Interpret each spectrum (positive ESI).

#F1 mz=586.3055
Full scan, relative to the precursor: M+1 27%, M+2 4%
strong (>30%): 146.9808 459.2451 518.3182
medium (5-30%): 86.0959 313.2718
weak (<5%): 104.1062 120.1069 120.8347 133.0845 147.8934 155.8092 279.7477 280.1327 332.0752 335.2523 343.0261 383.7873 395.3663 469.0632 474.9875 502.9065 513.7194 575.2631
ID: Candidate ion formulas, none certain: C33H45KN3O4+ (77% of fragment height). Top candidate: [M+K]+ of C33H45N3O4. Under C33H45KN3O4+: peaks explained: 518.3182 C33H44NO4+, 313.2718 C19H37O3+, 86.0959 C5H12N+. Observed at 3.1 min. Collision energy 27.

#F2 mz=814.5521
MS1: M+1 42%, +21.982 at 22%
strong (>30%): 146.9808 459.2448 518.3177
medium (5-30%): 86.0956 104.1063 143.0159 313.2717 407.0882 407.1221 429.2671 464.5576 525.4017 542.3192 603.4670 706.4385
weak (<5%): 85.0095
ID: Fragments with one fitting formula: 104.1063 C5H14NO+, 86.0956 C5H12N+. Observed at 3.1 min. Collision energy 27.

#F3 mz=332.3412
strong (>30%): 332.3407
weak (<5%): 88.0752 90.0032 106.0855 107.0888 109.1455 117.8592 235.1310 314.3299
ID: Precursor loses H2O to 314.3299. Fragments with one fitting formula: 106.0855 C4H12NO2+, 88.0752 C4H10NO+. Observed at 3.1 min. Collision energy 27.

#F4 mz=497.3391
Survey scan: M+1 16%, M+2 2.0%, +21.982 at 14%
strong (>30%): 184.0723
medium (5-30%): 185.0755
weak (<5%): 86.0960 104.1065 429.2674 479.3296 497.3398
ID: The ion is C24H51NO7P+. Likely class: Glycerophospholipids. What was isolated is the M+1 isotope of that ion. Observed at 3.2 min. Collision energy 27.

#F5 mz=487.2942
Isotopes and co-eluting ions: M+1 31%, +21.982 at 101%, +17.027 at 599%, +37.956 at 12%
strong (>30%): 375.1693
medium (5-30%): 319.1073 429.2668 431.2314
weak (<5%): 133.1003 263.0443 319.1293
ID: C29H44O4P+; most likely C29H43O4P as [M+H]+. No structure assigned. This scan alone may not settle the call. Observed at 3.1 min. Collision energy 27.
Fragment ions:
  263.0443: C13H12O4P+
  319.1073: C17H20O4P+
  375.1693: C21H28O4P+
  431.2314: C25H36O4P+ (loss of C4H8)
Candidates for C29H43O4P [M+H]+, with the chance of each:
  CC(C)(C)c1cc2c(c(C(C)(C)C)c1)OP(=O)(O)Oc1c(cc(C(C)(C)C)cc1C(C)(C)C)C2: 43%
  CC(C)(C)c1ccc2c(C(C)(C)C)c1Cc1c(C(C)(C)C)ccc(c1C(C)(C)C)OP(=O)(O)O2: 3%
  COP1(=O)Oc2c(cc(C(C)(C)C)cc2C(C)(C)C)-c2cc(C(C)(C)C)cc(C(C)(C)C)c2O1: 3%
  CC(C)(C)c1cc2c(c(C(C)(C)C)c1)Cc1c(cc(C(C)(C)C)cc1C(C)(C)C)OP(=O)(O)O2: 3%
  something else: 48%

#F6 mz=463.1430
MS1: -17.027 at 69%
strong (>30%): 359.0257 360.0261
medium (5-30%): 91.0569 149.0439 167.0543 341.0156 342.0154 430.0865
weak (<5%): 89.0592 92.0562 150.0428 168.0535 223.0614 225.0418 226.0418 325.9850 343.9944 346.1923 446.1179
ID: Reads as siloxane background ion. This scan alone may not settle the call. Observed at 3.1 min. Collision energy 27.

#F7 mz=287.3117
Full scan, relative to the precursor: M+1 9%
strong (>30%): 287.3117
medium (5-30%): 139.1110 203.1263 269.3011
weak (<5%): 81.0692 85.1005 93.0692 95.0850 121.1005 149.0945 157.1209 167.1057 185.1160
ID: Tentative composition C18H40NO+. What was isolated is the M+1 isotope of that ion. Observed at 3.1 min. Collision energy 27.

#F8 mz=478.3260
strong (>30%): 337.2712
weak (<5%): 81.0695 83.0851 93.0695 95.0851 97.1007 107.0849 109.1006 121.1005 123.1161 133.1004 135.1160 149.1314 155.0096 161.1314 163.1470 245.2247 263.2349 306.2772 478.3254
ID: Tentative composition C24H49NO6P+. The spectrum may be mixed. Observed at 3.2 min. Collision energy 27.
Fragment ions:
  337.2712: C21H37O3+
  478.3254: C24H49NO6P+ (precursor)

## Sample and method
Species: Helicoverpa armigera
Acquired on: Thermo Fusion Tribrid Orbitrap
This injection: method: positive mode; treatment: artificial diet (control); time: mid response (12-24 h); material: whole larvae; medium: artificial diet; chromatography: Reversed phase; ACQUITY UPLC HSS T3 (100 x 2.1mm,1.8um)
Title: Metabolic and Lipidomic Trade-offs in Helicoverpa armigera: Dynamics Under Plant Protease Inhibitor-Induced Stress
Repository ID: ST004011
